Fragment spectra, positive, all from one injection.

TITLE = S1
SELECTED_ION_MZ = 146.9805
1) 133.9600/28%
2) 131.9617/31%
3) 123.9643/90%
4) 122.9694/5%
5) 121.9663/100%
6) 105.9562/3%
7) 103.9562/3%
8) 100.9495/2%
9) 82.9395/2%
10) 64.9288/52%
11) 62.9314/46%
Likely inorganic or metal-containing ion. Retention time: 787 s.

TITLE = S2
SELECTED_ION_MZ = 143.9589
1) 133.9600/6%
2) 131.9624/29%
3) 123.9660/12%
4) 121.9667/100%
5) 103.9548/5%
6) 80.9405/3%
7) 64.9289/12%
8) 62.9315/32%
Likely inorganic or metal-containing ion. Retention time: 741 s.

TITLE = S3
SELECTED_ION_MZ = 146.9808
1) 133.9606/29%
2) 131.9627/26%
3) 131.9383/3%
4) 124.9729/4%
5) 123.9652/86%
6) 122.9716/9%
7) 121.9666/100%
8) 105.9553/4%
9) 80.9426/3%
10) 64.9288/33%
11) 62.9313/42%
Likely inorganic or metal-containing ion. Retention time: 718 s.

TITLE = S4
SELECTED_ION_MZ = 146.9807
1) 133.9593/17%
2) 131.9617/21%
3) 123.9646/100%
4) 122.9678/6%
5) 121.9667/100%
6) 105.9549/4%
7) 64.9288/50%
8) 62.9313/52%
Likely inorganic or metal-containing ion. Retention time: 749 s.

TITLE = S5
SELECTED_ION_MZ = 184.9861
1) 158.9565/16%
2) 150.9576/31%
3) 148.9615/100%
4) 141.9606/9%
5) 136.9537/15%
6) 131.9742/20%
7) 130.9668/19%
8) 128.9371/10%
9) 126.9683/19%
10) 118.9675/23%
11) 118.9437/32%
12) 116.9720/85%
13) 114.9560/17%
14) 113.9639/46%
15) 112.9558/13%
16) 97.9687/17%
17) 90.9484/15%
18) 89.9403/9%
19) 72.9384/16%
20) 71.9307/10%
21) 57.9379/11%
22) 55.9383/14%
Likely inorganic or metal-containing ion. Retention time: 796 s.

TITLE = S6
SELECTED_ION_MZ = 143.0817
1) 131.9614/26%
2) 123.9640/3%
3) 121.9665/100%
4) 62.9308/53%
Ion formula probably C6H11N2O2+. Some main peaks are unassigned, so the spectrum may be mixed. Retention time: 786 s.

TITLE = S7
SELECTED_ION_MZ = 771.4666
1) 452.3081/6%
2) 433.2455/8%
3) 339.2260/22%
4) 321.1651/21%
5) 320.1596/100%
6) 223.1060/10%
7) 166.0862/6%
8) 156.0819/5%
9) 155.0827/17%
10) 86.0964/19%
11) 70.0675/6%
Ion formula probably C40H63N6O9+. Retention time: 397 s.
Assigned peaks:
- 452.3081 C19H42N5O7+
- 433.2455 C22H33N4O5+
- 320.1596 C14H20N6O3+•
- 166.0862 C9H12NO2+
- 86.0964 C5H12N+

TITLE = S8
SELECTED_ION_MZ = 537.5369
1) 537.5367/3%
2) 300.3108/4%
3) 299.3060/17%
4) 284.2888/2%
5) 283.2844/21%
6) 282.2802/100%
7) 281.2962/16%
[M+H]+ of C34H68N2O2; a weak lead is N-[2-(hexadecanoylamino)ethyl]hexadecanamide, CCCCCCCCCCCCCCCC(=O)NCCNC(=O)CCCCCCCCCCCCCCC or something close to it. Likely class: Fatty Acyls. Retention time: 719 s.
Structure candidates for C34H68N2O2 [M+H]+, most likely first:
- N-[2-(hexadecanoylamino)ethyl]hexadecanamide, CCCCCCCCCCCCCCCC(=O)NCCNC(=O)CCCCCCCCCCCCCCC, p=68%
- other, p=32%
Assigned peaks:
- 537.5367 C34H69N2O2+ (precursor)
- 299.3060 C18H39N2O+
- 282.2802 C18H36NO+
- 281.2962 C18H37N2+

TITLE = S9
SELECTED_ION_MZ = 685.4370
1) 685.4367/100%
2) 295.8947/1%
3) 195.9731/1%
Ion formula C42H63NaO4P+; adduct and structure open. Another ion of the same compound would help confirm this. Retention time: 703 s.

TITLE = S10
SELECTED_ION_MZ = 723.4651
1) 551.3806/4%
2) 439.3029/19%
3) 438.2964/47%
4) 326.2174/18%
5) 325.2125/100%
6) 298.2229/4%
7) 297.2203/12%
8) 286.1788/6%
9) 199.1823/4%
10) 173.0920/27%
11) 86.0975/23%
Ion C36H63N6O9+, likely [M+H]+ of C36H62N6O9; structure open. Retention time: 374 s.
Assigned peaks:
- 551.3806 C29H51N4O6+
- 438.2964 C23H40N3O5+
- 325.2125 C17H29N2O4+
- 297.2203 C19H27N3+•
- 173.0920 C7H13N2O3+
- 86.0975 C5H12N+

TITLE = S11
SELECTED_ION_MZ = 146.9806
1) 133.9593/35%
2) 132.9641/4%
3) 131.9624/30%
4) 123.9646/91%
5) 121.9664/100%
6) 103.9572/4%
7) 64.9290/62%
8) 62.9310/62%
Likely inorganic or metal-containing ion. Retention time: 684 s.

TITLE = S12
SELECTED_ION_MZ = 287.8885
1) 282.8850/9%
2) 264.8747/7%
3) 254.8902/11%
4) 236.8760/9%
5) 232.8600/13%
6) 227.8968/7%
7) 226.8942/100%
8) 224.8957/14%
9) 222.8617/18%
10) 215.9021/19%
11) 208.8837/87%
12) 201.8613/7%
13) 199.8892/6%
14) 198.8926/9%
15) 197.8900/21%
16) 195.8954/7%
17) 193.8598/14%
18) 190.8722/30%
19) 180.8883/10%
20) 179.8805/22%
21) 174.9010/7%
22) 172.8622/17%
Likely inorganic or metal-containing ion. Retention time: 798 s.

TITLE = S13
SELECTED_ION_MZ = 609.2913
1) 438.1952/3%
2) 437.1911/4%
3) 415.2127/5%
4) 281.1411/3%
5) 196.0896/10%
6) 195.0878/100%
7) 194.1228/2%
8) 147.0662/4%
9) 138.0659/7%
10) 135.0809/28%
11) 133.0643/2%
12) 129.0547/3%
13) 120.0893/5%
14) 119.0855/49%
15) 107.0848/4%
By mass alone: 138.0659 C6H8N3O+, 135.0809 C9H11O+, 119.0855 C9H11+. No formula scored well. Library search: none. Retention time: 376 s.

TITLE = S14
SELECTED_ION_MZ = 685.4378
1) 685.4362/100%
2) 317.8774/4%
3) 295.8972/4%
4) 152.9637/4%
Ion formula probably C42H63NaO4P+. Another ion of the same compound would help confirm this. Retention time: 702 s.

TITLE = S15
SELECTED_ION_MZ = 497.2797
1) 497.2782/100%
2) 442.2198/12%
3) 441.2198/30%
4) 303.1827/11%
Ion formula C28H43NaO4P+; adduct and structure open. Another ion of the same compound would help confirm this. Retention time: 491 s.

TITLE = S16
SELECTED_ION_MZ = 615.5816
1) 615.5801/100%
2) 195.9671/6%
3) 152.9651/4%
Ion formula probably C38H76N2NaO2+. A better scan would help confirm this. Retention time: 712 s.

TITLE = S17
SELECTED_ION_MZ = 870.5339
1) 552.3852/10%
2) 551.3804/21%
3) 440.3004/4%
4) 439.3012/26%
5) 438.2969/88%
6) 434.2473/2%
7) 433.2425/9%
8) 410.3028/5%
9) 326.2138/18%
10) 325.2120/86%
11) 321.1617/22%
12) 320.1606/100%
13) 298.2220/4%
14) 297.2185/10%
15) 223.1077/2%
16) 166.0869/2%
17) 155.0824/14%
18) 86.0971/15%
Ion formula probably C45H72N7O10+. Retention time: 404 s.
Assigned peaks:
- 325.2120 C17H29N2O4+
- 320.1606 C16H22N3O4+
- 297.2185 C16H29N2O3+
- 155.0824 C7H11N2O2+
- 86.0971 C5H12N+

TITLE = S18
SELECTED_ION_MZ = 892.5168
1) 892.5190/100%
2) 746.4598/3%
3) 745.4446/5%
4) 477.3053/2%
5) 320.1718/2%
Ion formula probably C45H71N7NaO10+. A better scan would help confirm this. Retention time: 403 s.

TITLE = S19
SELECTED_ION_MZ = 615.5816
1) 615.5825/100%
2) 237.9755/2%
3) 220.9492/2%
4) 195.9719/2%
Likely inorganic or metal-containing ion. Retention time: 715 s.

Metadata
Source given for the study: food metagenome
Mass spectrometer: maXis
Sample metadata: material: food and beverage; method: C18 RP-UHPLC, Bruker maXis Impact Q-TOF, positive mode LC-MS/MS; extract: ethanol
Data set: Global Foodomics dataset 3500
MassIVE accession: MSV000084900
